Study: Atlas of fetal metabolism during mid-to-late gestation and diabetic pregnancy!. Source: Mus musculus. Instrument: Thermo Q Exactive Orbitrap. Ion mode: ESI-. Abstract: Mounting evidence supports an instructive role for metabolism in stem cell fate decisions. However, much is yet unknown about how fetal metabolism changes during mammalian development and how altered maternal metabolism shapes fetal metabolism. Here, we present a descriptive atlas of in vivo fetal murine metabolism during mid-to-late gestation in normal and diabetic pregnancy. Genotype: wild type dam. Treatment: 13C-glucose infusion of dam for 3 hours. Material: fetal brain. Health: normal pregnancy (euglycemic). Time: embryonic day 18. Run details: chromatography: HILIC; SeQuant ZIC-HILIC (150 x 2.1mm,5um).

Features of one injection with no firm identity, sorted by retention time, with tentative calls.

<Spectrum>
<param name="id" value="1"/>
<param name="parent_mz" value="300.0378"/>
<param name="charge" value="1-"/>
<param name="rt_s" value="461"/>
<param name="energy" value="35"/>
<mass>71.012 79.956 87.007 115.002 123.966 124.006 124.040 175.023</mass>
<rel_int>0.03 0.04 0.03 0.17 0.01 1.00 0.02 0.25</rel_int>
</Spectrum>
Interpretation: Mass differences fit C6H8O6 to 124.006. Tentative formulas, best first: C11H11ClN3O5-, score 0.20.

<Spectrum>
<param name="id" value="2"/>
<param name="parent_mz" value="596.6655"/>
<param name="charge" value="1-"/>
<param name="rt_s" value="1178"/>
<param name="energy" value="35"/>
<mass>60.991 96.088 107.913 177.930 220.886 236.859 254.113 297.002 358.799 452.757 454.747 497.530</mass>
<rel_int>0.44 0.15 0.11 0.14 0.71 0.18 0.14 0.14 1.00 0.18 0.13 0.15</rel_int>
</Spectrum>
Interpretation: Reads as inorganic or metal-containing ion. Confidence 0.80.

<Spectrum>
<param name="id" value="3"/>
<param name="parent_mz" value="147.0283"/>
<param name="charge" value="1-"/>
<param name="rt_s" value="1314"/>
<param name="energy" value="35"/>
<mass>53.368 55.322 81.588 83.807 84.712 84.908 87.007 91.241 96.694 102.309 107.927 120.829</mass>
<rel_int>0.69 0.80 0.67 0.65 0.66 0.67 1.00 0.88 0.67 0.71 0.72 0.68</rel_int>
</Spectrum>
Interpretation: Tentative composition C5H7O5-. Much of the strong signal is not assigned to this ion.

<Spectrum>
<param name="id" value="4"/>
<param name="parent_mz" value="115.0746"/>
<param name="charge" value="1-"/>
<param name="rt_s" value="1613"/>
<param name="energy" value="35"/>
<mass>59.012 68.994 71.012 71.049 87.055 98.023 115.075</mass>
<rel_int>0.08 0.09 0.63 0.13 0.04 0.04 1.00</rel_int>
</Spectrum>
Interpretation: Mass differences fit C4H8 to 59.012. Low-mass fragments fit 87.055 C3H7N2O-.
